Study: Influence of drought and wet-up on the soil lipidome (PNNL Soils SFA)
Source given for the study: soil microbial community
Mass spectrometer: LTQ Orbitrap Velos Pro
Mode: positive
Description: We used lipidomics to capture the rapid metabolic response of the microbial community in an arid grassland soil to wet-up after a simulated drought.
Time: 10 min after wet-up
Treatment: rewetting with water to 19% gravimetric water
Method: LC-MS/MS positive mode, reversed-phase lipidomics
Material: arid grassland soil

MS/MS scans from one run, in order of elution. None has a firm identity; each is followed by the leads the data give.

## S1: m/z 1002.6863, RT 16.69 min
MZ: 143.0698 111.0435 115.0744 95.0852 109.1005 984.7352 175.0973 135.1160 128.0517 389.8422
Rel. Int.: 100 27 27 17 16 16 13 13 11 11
Fragments with one fitting formula: 135.1160 C10H15+, 109.1005 C8H13+, 95.0852 C7H11+.

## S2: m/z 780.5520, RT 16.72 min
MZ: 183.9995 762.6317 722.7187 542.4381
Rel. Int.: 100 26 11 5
Tentatively the lipid PC 36:5 (C44H78NO8P, [M+H]+).
Peak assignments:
183.9995 = C3H7NO6P+

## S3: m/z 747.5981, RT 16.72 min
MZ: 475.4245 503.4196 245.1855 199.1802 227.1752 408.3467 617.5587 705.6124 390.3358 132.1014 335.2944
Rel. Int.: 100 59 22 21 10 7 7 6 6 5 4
Candidate ion formulas, none certain: C41H84N2O7P+ (score 0.51, explains 96%); C43H79N4O6+ (score 0.10, explains 96%). If right, neutral C41H83N2O7P, [M+H]+. If C41H84N2O7P+: main product ions: 503.4196 C29H60O4P+, 475.4245 C28H60O3P+, 408.3467 C25H46NO3+, 390.3358 C25H44NO2+, 335.2944 C22H39O2+, 245.1855 C12H25N2O3+, 227.1752 C12H23N2O2+, 199.1802 C11H23N2O+, 132.1014 C6H14NO2+.

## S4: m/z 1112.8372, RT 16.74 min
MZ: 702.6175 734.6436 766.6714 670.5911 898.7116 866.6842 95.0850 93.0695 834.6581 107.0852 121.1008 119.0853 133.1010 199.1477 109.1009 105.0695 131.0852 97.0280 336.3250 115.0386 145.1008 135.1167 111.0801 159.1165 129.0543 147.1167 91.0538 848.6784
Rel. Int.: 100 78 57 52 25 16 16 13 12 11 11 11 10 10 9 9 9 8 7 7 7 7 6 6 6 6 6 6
Fragments with one fitting formula: 159.1165 C12H15+, 147.1167 C11H15+, 145.1008 C11H13+, 135.1167 C10H15+, 133.1010 C10H13+, 131.0852 C10H11+, 129.0543 C6H9O3+, 121.1008 C9H13+, 119.0853 C9H11+, 115.0386 C5H7O3+, 109.1009 C8H13+, 107.0852 C8H11+, 105.0695 C8H9+, 95.0850 C7H11+, 93.0695 C7H9+, 91.0538 C7H7+.

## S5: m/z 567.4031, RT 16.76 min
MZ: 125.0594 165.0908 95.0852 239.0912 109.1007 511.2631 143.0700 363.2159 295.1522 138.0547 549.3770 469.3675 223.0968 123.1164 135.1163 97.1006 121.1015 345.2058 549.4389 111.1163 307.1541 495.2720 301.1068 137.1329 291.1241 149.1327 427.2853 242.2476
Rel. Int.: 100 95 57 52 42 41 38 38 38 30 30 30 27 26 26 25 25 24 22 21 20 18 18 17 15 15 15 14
Ion C36H55O5+, likely [M+H]+ of C36H54O5; structure open.
Peak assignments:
469.3675 = C31H49O3+ (C5H6O2 lost)
427.2853 = C27H39O4+ (C9H16O lost)
363.2159 = C21H31O5+
345.2058 = C21H29O4+
307.1541 = C17H23O5+
301.1068 = C17H17O5+
295.1522 = C16H23O5+
239.0912 = C12H15O5+
223.0968 = C12H15O4+
165.0908 = C10H13O2+
149.1327 = C11H17+
143.0700 = C7H11O3+
137.1329 = C10H17+
135.1163 = C10H15+
125.0594 = C7H9O2+
123.1164 = C9H15+
121.1015 = C9H13+
111.1163 = C8H15+
109.1007 = C8H13+
97.1006 = C7H13+
95.0852 = C7H11+

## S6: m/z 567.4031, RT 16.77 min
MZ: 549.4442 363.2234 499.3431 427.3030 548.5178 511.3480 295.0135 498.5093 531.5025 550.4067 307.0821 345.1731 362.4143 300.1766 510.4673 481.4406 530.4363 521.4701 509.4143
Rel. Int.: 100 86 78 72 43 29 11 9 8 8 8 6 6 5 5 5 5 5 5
The ion is C36H55O5+. A better scan would help confirm this.

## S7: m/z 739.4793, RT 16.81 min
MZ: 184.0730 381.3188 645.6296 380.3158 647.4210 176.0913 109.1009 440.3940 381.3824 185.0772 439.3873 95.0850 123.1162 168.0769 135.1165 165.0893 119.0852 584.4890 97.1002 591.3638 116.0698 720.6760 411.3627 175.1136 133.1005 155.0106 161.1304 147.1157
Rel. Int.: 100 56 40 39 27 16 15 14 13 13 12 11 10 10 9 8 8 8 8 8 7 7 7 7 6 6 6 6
Fragments with one fitting formula: 147.1157 C11H15+, 135.1165 C10H15+, 133.1005 C10H13+, 123.1162 C9H15+, 119.0852 C9H11+, 116.0698 C5H10NO2+, 109.1009 C8H13+, 97.1002 C7H13+, 95.0850 C7H11+.

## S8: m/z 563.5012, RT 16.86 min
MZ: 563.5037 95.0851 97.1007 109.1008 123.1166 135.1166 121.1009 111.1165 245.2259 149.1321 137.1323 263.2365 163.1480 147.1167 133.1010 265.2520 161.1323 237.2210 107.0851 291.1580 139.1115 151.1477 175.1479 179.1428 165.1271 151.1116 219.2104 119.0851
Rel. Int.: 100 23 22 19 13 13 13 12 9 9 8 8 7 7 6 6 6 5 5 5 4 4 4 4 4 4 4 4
Ion formula probably C36H67O4+.
Peak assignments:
563.5037 = C36H67O4+ precursor
265.2520 = C18H33O+
263.2365 = C18H31O+
245.2259 = C18H29+
237.2210 = C16H29O+
219.2104 = C16H27+
179.1428 = C12H19O+
175.1479 = C13H19+
165.1271 = C11H17O+
163.1480 = C12H19+
161.1323 = C12H17+
151.1477 = C11H19+
151.1116 = C10H15O+
149.1321 = C11H17+
147.1167 = C11H15+
139.1115 = C9H15O+
137.1323 = C10H17+
135.1166 = C10H15+
133.1010 = C10H13+
123.1166 = C9H15+
121.1009 = C9H13+
119.0851 = C9H11+
111.1165 = C8H15+
109.1008 = C8H13+
107.0851 = C8H11+
97.1007 = C7H13+
95.0851 = C7H11+
